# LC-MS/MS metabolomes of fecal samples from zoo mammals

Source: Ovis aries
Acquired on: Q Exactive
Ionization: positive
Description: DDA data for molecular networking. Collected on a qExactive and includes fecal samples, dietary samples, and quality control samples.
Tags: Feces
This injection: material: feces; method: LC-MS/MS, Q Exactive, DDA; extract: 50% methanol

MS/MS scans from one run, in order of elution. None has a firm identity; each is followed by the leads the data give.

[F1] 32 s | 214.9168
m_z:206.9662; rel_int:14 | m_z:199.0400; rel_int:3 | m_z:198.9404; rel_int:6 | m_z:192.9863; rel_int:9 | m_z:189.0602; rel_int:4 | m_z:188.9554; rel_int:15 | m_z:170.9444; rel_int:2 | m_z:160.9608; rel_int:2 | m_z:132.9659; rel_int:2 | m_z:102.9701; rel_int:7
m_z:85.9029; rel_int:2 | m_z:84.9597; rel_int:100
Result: Reads as inorganic or metal-containing ion. (p = 0.65)

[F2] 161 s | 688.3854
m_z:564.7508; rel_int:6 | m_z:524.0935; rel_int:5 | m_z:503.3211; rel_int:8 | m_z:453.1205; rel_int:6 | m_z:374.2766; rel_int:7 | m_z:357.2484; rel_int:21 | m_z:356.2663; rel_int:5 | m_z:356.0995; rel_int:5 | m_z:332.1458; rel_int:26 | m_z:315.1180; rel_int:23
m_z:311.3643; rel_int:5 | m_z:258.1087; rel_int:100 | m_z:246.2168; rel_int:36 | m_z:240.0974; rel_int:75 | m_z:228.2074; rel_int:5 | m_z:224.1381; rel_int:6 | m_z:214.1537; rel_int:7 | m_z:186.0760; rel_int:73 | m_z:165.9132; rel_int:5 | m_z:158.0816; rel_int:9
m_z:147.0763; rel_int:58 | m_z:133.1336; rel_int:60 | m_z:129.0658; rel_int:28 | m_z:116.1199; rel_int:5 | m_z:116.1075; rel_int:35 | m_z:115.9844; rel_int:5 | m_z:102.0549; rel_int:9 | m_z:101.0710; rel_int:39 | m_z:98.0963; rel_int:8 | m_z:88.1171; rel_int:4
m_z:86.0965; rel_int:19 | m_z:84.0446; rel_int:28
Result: Low-mass fragments fit 158.0816 C7H12NO3+, 147.0763 C5H11N2O3+, 133.1336 C6H17N2O+, 129.0658 C5H9N2O2+, 116.1075 C6H14NO+, 102.0549 C4H8NO2+, 101.0710 C4H9N2O+, 98.0963 C6H12N+, 86.0965 C5H12N+, 84.0446 C4H6NO+. Often a marker: 86.0965 (leucine or isoleucine immonium), 84.0446 (glutamate or glutamine fragment); isomers are possible.

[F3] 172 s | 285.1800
m_z:285.1808; rel_int:100; id:precursor | m_z:243.0609; rel_int:1 | m_z:230.0810; rel_int:1 | m_z:216.1229; rel_int:1; id:C10H18NO4+ (loss of C4H7N) | m_z:211.1701; rel_int:1 | m_z:203.1060; rel_int:1; id:C13H15O2+ (loss of CH10N2O2) | m_z:194.9748; rel_int:1 | m_z:168.1016; rel_int:7; id:C9H14NO2+ | m_z:168.0652; rel_int:1; id:C8H10NO3+ | m_z:164.9852; rel_int:1
m_z:158.1176; rel_int:1; id:C8H16NO2+ | m_z:152.0715; rel_int:1; id:C8H10NO2+ | m_z:150.0918; rel_int:1; id:C9H12NO+ | m_z:149.0123; rel_int:1 | m_z:148.0753; rel_int:1; id:C9H10NO+ | m_z:125.0961; rel_int:1; id:C8H13O+ | m_z:108.0807; rel_int:1; id:C7H10N+ | m_z:107.0857; rel_int:1; id:C8H11+ | m_z:101.0596; rel_int:11; id:C5H9O2+ | m_z:100.0756; rel_int:1; id:C5H10NO+
m_z:95.0855; rel_int:1; id:C7H11+ | m_z:95.0486; rel_int:1; id:C6H7O+ | m_z:86.0964; rel_int:1; id:C5H12N+ | m_z:72.0811; rel_int:1; id:C4H10N+ | m_z:71.0494; rel_int:1; id:C4H7O+ | m_z:70.0653; rel_int:1; id:C4H8N+ | m_z:69.0699; rel_int:1; id:C5H9+
Result: Ion formula probably C14H25N2O4+. (p = 0.57)

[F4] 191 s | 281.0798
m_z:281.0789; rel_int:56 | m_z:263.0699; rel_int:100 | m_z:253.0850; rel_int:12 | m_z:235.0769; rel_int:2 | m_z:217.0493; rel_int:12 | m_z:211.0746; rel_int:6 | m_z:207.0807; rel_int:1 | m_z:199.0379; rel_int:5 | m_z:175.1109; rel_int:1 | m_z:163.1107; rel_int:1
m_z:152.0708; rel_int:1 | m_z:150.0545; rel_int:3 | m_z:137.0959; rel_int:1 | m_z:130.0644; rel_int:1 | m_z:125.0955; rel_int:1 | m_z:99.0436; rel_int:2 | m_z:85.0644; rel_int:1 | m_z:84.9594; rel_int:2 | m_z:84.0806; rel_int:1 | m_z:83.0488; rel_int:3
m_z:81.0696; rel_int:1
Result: Losses from the precursor: H2O to 263.0699, CO to 253.0850. Ranked ion formulas (unconfirmed): C12H14ClN4O2+ (94% of fragment height).

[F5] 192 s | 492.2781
m_z:492.2808; rel_int:100; id:precursor | m_z:474.2686; rel_int:43; id:C22H37N5NaO5+ (loss of H2O) | m_z:456.2581; rel_int:46 | m_z:397.6626; rel_int:4 | m_z:366.2259; rel_int:26 | m_z:288.1429; rel_int:9 | m_z:286.2009; rel_int:18 | m_z:280.1403; rel_int:6; id:C12H18N5O3+ | m_z:198.1125; rel_int:22; id:C10H16NO3+ | m_z:182.0811; rel_int:4; id:C9H12NO3+
m_z:154.9243; rel_int:3 | m_z:142.0843; rel_int:5; id:C5H13NNaO2+ | m_z:136.0749; rel_int:4; id:C8H10NO+ | m_z:123.0440; rel_int:5; id:C7H7O2+ | m_z:120.0805; rel_int:4; id:C8H10N+ | m_z:118.0865; rel_int:4; id:C5H12NO2+ | m_z:114.9688; rel_int:4 | m_z:107.0489; rel_int:4; id:C7H7O+ | m_z:101.0599; rel_int:4; id:C5H9O2+ | m_z:86.0965; rel_int:8; id:C5H12N+
m_z:81.0337; rel_int:6; id:C5H5O+ | m_z:79.0972; rel_int:4 | m_z:72.0809; rel_int:7; id:C4H10N+ | m_z:70.0652; rel_int:15; id:C4H8N+ | m_z:60.9686; rel_int:3 | m_z:54.0848; rel_int:3
Result: Ion formula probably C22H39N5NaO6+. This ion alone may not settle the call. (p = 0.53)

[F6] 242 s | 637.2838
m_z:476.1814; rel_int:15; id:C26H26N3O6+ | m_z:452.2101; rel_int:8 | m_z:450.1998; rel_int:63; id:C22H30N2O8+• | m_z:448.1866; rel_int:10; id:C25H26N3O5+ | m_z:436.1823; rel_int:13; id:C21H28N2O8+• | m_z:327.1320; rel_int:52; id:C15H21NO7+• | m_z:313.1168; rel_int:8; id:C17H17N2O4+ | m_z:311.1008; rel_int:13; id:C14H17NO7+• | m_z:287.1380; rel_int:11; id:C16H19N2O3+ | m_z:287.1052; rel_int:11; id:C18H13N3O+•
m_z:285.1233; rel_int:100; id:C16H17N2O3+ | m_z:261.1234; rel_int:56; id:C14H17N2O3+ | m_z:259.1072; rel_int:15; id:C14H15N2O3+ | m_z:221.8636; rel_int:9 | m_z:208.0969; rel_int:35; id:C11H14NO3+ | m_z:166.0860; rel_int:34; id:C9H12NO2+ | m_z:138.0914; rel_int:10; id:C8H12NO+ | m_z:66.0265; rel_int:5 | m_z:51.0311; rel_int:6
Result: Ion formula probably C33H41N4O9+. Class: Tetrapyrroles and derivatives. (p = 0.70).
Ranked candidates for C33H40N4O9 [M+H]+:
  0.18 C=CC1=C(C)C(=O)NC1(O)Cc1[nH]c(CC2=C(C)C3C(=O)C(=O)C(=C4NC(C(=O)O)C(C)C4CCC(=O)O)C3N2)c(CC)c1CO
  0.06 CCc1c(Cc2[nH]c3c(c2C)C(=O)CC3=C2NC(CC(=O)O)C(C)C2CC(=O)O)[nH]c(CC2(O)NC(=O)C(C)=C2C2CO2)c1CO (in silico)
  0.76 none of these

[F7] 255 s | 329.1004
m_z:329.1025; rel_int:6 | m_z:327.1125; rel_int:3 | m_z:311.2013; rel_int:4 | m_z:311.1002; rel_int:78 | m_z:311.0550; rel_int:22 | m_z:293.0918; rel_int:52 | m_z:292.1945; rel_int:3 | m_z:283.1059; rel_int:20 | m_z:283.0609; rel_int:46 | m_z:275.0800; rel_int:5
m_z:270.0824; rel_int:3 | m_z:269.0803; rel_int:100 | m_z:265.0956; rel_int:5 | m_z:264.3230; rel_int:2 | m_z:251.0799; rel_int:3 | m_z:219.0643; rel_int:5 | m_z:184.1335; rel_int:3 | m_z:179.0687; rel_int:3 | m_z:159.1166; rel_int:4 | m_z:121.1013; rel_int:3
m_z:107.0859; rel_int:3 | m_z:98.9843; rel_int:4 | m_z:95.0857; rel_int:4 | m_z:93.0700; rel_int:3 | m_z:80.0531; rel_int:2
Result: Ion formula probably C18H17O6+.

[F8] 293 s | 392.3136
m_z:374.3049; rel_int:67; id:C24H40NO2+ (loss of H2O) | m_z:357.2780; rel_int:100; id:C24H37O2+ (loss of H2O + NH3) | m_z:339.2681; rel_int:9; id:C24H35O+ (loss of 2 H2O + NH3) | m_z:321.2569; rel_int:10; id:C24H33+ (loss of H9NO3) | m_z:311.2722; rel_int:6; id:C23H35+ (loss of CH7NO3) | m_z:275.2003; rel_int:13; id:C18H27O2+ | m_z:263.2002; rel_int:6; id:C17H27O2+ | m_z:261.1841; rel_int:10; id:C17H25O2+ | m_z:249.1843; rel_int:5; id:C16H25O2+ | m_z:247.1693; rel_int:14; id:C16H23O2+
m_z:243.2112; rel_int:7; id:C18H27+ | m_z:235.1687; rel_int:7; id:C15H23O2+ | m_z:229.1946; rel_int:5; id:C17H25+ | m_z:221.1534; rel_int:14; id:C14H21O2+ | m_z:215.1791; rel_int:16; id:C16H23+ | m_z:211.1482; rel_int:5; id:C16H19+ | m_z:207.1380; rel_int:6; id:C13H19O2+ | m_z:203.1800; rel_int:5; id:C15H23+ | m_z:201.1635; rel_int:9; id:C15H21+ | m_z:195.1380; rel_int:8; id:C12H19O2+
m_z:193.1224; rel_int:6; id:C12H17O2+ | m_z:189.1631; rel_int:6; id:C14H21+ | m_z:181.1224; rel_int:6; id:C11H17O2+ | m_z:175.1481; rel_int:9; id:C13H19+ | m_z:163.1479; rel_int:11; id:C12H19+ | m_z:161.1322; rel_int:12; id:C12H17+ | m_z:149.1324; rel_int:13; id:C11H17+ | m_z:149.0234; rel_int:5; id:C8H5O3+ | m_z:147.1167; rel_int:12; id:C11H15+ | m_z:135.1167; rel_int:15; id:C10H15+
m_z:121.1012; rel_int:9; id:C9H13+ | m_z:109.1011; rel_int:13; id:C8H13+ | m_z:107.0854; rel_int:8; id:C8H11+ | m_z:95.0854; rel_int:9; id:C7H11+ | m_z:83.0855; rel_int:5; id:C6H11+ | m_z:81.0698; rel_int:11; id:C6H9+
Result: Tentatively CC(CCC(=O)O)C1CCC2C3C(O)CC4CC(N)CCC4(C)C3CCC12C or a related isomer (C24H41NO3, [M+H]+). Class: Steroids and steroid derivatives. (p = 0.51).
Ranked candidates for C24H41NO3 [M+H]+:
  0.10 CC(CCC(=O)O)C1CCC2C3C(O)CC4CC(N)CCC4(C)C3CCC12C
  0.08 CC(CCC(=O)O)C1CCC2C3CCC4CC(N)CCC4(C)C3CC(O)C12C
  0.82 none of these

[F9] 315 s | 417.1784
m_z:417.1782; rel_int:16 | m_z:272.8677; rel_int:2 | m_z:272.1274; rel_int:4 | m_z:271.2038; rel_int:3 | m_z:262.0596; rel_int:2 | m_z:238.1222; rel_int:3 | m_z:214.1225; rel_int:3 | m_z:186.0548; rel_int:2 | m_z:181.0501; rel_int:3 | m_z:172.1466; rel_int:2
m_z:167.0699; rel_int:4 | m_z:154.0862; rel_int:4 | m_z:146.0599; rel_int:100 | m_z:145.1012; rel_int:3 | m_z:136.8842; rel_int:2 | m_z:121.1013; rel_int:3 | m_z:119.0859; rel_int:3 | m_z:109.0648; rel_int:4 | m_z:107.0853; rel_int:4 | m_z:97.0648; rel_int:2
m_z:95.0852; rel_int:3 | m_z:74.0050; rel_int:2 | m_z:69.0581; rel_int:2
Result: Ranked ion formulas (unconfirmed): C25H25N2O4+ (81% of fragment height).

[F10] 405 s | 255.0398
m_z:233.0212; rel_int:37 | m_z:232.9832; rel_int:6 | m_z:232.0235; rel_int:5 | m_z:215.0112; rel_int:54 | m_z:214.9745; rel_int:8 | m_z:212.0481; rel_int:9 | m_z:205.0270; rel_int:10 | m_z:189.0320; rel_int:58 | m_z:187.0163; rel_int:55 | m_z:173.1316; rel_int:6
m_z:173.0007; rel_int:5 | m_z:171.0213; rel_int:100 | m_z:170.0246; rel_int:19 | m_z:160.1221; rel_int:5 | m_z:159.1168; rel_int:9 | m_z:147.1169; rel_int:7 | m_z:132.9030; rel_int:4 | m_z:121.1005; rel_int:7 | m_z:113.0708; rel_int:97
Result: Unassigned.

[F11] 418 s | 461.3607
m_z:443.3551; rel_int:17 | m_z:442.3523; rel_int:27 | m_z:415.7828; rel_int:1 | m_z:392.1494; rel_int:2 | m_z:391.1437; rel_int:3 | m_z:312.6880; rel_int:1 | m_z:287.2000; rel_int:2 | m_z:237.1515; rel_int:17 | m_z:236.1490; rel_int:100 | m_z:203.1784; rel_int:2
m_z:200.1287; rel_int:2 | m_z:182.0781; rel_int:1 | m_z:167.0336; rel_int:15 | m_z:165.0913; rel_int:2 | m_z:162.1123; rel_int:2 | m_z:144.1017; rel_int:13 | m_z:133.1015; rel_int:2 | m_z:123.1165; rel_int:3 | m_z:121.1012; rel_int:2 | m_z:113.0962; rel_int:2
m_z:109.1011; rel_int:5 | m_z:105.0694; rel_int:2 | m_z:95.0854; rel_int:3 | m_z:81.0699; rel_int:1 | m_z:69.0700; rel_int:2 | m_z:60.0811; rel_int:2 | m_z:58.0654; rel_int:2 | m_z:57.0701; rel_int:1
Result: Ion formula C29H49O4+; adduct and structure open. This scan alone may not settle the call. Some main peaks are unassigned, so the spectrum may be mixed.

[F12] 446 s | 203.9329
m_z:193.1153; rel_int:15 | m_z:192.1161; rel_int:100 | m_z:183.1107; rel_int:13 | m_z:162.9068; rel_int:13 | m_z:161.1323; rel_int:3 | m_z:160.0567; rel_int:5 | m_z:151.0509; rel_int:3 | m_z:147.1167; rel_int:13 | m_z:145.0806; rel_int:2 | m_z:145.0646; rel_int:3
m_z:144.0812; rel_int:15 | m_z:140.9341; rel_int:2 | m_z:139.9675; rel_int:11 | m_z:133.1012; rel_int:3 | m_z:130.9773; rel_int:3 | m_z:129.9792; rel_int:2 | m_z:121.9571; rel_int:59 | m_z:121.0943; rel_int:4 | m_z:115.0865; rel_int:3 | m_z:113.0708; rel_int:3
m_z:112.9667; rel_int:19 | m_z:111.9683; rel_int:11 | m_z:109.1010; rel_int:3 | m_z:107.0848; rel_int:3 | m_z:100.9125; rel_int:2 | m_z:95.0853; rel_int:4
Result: Not annotated.

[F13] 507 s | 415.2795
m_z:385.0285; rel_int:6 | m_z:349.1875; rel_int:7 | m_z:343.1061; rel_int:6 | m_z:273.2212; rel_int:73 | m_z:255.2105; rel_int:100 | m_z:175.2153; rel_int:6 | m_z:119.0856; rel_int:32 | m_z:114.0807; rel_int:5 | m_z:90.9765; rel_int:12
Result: Ion formula C21H44KO5+; adduct and structure open. This ion alone may not settle the call.

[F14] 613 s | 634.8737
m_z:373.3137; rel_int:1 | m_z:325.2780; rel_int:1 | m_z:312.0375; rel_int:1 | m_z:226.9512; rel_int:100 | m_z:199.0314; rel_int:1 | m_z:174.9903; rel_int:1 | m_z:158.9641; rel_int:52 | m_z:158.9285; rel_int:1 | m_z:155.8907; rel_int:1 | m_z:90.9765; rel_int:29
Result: Reads as inorganic or metal-containing ion. (p = 0.80)

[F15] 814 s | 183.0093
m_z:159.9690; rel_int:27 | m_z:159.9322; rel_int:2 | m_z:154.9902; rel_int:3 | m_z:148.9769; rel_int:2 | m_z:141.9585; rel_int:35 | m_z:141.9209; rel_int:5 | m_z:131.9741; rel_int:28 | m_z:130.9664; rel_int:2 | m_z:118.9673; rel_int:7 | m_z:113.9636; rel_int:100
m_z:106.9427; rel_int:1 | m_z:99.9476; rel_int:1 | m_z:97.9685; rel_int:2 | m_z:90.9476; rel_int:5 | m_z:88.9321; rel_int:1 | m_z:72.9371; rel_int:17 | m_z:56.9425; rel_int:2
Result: Reads as inorganic or metal-containing ion. (p = 0.80)
